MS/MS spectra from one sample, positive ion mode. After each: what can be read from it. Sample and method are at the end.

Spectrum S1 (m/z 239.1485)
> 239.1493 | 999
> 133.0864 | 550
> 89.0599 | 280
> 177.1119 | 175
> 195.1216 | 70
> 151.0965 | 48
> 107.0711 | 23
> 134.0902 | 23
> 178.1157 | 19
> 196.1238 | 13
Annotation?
Likely pentaethylene glycol, OCCOCCOCCOCCOCCO (C10H22O6, [M+H]+). Likely class: Organooxygen compounds. Confidence 0.88. RT = 1.7 min.
Chance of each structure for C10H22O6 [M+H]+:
- pentaethylene glycol, OCCOCCOCCOCCOCCO 0.88
- something else 0.12
Peak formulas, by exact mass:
- m/z 239.1493 C10H23O6+ precursor
- m/z 195.1216 C8H19O5+ (loss of C2H4O)
- m/z 177.1119 C8H17O4+ (piece *CCOCCOCCOCCO)
- m/z 151.0965 C6H15O4+ (piece *OCCOCCOCCO)
- m/z 133.0864 C6H13O3+ (piece *CCOCCOCCO)
- m/z 107.0711 C4H11O3+ (piece *OCCOCCO)
- m/z 89.0599 C4H9O2+ (piece *CCOCCO)

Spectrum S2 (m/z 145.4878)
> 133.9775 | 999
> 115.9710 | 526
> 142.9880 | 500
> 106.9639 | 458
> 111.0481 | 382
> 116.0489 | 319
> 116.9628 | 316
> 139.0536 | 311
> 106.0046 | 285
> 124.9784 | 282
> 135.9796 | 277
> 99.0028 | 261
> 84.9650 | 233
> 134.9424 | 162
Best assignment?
Likely inorganic or metal-containing ion. A better scan would help confirm this. Confidence 0.63. RT = 1.7 min

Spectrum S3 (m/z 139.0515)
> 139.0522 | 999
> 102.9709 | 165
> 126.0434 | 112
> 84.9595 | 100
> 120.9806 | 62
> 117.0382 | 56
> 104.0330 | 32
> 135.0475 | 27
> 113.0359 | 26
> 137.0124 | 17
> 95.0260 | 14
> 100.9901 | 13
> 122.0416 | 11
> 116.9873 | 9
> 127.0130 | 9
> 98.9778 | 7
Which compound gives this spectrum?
Likely inorganic or metal-containing ion. A better scan would help confirm this. Confidence 0.78. RT = 1.8 min

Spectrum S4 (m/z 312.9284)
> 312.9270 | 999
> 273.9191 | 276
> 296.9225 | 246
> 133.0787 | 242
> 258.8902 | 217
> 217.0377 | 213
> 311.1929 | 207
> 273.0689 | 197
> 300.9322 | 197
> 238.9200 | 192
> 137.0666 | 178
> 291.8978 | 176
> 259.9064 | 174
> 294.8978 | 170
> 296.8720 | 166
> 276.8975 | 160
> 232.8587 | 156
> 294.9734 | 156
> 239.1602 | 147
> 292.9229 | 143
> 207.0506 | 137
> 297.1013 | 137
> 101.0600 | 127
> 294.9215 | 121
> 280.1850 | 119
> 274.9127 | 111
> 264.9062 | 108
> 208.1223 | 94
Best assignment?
Likely inorganic or metal-containing ion. A better scan would help confirm this. Confidence 0.65. RT = 1.8 min

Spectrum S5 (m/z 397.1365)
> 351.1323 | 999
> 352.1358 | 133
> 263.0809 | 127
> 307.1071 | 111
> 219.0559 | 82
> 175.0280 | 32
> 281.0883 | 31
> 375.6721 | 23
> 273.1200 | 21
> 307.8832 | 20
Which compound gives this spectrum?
Losses from the precursor: CH2O2 to 351.1323. Ranked ion formulas (unconfirmed): C16H21N4O8+ (score 0.17, explains 76%). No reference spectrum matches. RT = 1.9 min

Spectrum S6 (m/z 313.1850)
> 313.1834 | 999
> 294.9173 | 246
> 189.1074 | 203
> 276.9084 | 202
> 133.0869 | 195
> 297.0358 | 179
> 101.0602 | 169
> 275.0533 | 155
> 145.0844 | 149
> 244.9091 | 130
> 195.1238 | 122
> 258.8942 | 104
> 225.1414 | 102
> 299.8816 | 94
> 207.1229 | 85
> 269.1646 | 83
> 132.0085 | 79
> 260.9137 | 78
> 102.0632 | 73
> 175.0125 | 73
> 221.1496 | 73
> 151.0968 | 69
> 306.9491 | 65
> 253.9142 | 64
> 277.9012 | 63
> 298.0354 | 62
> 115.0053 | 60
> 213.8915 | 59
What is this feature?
Ion formula C13H29O8+; adduct and structure open. A better scan would help confirm this. RT = 1.9 min

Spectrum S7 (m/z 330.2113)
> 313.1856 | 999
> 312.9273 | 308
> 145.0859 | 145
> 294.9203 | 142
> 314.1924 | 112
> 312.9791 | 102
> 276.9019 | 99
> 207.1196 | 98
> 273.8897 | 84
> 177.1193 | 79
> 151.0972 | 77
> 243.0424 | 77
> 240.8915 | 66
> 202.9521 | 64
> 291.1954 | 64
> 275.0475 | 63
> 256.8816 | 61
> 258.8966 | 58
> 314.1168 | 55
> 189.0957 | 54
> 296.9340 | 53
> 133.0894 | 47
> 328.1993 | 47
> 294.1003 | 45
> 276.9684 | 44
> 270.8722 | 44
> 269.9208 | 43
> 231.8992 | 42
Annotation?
Best ion formula, uncertain: C13H32NO8+. This ion alone may not settle the call. Confidence 0.77. RT = 1.9 min.
Peak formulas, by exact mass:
- m/z 313.1856 C13H29O8+ (loss of NH3)
- m/z 151.0972 C6H15O4+ (loss of C7H17NO4)
- m/z 145.0859 C7H13O3+ (loss of C6H19NO5)

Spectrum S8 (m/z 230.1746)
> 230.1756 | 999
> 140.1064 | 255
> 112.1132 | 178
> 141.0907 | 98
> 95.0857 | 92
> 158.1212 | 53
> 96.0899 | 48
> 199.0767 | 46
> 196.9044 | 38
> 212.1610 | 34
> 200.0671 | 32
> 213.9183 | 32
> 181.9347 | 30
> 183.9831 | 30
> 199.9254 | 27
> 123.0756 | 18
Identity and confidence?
C12H24NO3+; most likely C12H23NO3 as [M+H]+. No structure assigned. A better scan would help confirm this. Confidence 0.77. RT = 2.0 min.
Peak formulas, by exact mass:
- m/z 230.1756 C12H24NO3+ precursor
- m/z 141.0907 C8H13O2+ (loss of C4H11NO)
- m/z 140.1064 C8H14NO+ (loss of C4H10O2)
- m/z 112.1132 C7H14N+ (loss of C5H10O3)
- m/z 95.0857 C7H11+ (loss of C5H13NO3)

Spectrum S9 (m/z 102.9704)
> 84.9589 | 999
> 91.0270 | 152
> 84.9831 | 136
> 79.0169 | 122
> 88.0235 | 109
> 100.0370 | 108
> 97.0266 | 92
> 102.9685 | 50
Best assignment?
Likely inorganic or metal-containing ion. A better scan would help confirm this. Confidence 0.78. RT = 2.0 min

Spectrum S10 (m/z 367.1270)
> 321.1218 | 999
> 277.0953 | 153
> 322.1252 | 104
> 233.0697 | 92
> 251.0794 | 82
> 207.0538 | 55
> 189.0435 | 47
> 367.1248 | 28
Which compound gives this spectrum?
Losses from the precursor: CH2O2 to 321.1218. Ranked ion formulas (unconfirmed): C18H18F3N2O3+ (score 0.56, explains 93%); C15H19N4O7+ (score 0.10, explains 100%). Top candidate: [M+H]+ of C18H17F3N2O3. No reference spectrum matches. RT = 2.1 min

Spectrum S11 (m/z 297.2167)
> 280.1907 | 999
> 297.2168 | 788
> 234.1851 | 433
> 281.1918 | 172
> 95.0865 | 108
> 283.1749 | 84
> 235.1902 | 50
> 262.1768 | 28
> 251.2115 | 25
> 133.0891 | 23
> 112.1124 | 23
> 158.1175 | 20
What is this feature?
Likely NCC1CCC(C(=O)NCC2CCC(C(=O)O)CC2)CC1 (C16H28N2O3, [M+H]+). Confidence 0.72. RT = 2.1 min.
Chance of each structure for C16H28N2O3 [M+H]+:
- NCC1CCC(C(=O)NCC2CCC(C(=O)O)CC2)CC1 0.72
- something else 0.28
Peak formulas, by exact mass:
- m/z 297.2168 C16H29N2O3+ precursor
- m/z 280.1907 C16H26NO3+ (loss of NH3)
- m/z 234.1851 C15H24NO+ (loss of CH5NO2)
- m/z 95.0865 C7H11+

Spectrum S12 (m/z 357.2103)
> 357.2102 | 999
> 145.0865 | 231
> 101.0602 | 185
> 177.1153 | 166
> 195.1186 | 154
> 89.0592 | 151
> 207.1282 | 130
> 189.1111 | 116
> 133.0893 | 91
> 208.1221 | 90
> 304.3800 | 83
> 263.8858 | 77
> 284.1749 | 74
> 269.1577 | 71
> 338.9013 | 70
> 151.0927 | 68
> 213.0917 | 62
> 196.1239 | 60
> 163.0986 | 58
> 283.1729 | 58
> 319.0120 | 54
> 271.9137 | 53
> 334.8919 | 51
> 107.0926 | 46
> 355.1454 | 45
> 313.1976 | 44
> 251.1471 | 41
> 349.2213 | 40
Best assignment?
Best ion formula, uncertain: C15H33O9+. A better scan would help confirm this. RT = 2.2 min

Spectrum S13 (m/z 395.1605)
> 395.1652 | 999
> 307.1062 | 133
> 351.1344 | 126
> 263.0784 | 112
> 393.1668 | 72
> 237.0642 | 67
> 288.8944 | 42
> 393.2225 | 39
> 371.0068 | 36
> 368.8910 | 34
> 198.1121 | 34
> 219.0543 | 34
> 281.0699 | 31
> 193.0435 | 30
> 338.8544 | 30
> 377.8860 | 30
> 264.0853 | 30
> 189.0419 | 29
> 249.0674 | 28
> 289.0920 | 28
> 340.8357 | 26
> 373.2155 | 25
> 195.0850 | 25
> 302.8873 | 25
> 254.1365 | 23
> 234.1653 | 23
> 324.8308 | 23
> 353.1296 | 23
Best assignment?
Ranked ion formulas (unconfirmed): C22H23N2O5+ (score 0.08, explains 59%). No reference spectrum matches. RT = 2.2 min

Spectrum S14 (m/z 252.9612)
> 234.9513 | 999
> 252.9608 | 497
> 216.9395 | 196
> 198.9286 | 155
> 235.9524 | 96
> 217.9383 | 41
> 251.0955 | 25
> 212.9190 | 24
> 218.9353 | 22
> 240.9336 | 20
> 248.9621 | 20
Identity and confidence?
Likely inorganic or metal-containing ion. Confidence 0.80. RT = 2.2 min

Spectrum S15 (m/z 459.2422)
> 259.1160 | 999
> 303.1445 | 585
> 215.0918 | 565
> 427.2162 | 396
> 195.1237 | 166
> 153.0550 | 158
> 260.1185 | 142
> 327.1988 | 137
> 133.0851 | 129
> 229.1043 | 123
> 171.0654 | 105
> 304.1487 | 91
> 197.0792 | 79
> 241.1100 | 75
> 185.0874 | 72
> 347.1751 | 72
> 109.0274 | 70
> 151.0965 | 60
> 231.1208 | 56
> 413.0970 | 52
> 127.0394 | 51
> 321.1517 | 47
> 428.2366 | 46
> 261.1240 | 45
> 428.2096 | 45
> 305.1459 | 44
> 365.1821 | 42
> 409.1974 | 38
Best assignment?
Losses from the precursor: CH4O to 427.2162, C5H8O4 to 327.1988. Formula: undetermined. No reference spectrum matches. RT = 2.3 min

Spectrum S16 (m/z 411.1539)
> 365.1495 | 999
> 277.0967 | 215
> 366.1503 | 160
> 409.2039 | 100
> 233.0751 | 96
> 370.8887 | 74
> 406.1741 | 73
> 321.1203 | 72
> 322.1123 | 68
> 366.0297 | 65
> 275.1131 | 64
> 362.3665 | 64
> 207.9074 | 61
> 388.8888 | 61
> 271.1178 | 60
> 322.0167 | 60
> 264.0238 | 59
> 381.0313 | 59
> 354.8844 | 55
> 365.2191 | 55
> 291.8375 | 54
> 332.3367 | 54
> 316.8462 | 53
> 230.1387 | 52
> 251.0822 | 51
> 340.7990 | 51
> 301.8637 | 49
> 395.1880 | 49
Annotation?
Losses from the precursor: CH2O2 to 365.1495. Ranked ion formulas (unconfirmed): C22H23N2O6+ (score 0.38, explains 55%). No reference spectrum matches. RT = 2.4 min

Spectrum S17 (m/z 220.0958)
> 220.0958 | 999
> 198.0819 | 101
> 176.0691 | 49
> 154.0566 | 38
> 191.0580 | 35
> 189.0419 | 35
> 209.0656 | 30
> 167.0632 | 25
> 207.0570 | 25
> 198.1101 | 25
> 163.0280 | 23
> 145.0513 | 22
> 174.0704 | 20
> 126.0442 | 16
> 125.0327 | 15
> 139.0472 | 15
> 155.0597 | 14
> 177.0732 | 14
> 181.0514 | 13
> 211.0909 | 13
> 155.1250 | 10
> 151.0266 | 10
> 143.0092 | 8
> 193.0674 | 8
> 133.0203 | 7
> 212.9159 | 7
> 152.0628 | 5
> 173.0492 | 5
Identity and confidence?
Best ion formula, uncertain: C12H14NO3+. A better scan would help confirm this. RT = 2.4 min

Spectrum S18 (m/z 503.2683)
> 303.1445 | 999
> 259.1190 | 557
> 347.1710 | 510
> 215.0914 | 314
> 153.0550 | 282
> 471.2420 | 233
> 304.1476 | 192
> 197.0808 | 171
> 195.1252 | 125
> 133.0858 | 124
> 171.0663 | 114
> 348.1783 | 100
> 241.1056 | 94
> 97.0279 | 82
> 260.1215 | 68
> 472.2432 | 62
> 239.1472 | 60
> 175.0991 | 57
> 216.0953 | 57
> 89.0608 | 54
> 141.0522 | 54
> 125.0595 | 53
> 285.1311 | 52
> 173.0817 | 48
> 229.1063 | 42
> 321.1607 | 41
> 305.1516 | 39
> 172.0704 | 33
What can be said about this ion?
Losses from the precursor: CH4O to 471.2420. By mass alone: 89.0608 C4H9O2+. Formula: undetermined. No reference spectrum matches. RT = 2.4 min

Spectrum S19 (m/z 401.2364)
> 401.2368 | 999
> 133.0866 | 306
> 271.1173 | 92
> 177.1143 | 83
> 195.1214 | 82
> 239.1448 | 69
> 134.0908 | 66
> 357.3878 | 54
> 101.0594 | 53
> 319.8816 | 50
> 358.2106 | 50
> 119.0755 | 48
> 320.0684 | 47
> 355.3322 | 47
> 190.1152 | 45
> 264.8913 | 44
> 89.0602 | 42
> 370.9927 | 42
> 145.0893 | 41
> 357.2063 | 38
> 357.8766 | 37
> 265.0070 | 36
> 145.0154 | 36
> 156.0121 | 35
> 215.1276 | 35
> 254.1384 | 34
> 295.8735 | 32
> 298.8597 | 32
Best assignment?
Ion formula C17H37O10+; adduct and structure open. A better scan would help confirm this. RT = 2.4 min

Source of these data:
Organism: Homo sapiens
MS platform: maXis
Study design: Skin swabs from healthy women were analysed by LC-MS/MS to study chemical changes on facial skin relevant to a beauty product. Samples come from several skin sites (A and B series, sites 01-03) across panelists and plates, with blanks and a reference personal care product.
This injection: extract: ethanol-water 1:1; method: C18 reverse phase, ESI positive, maXis; material: facial skin swab; clinical group: healthy
Project: Shiseido skin samples
Accession: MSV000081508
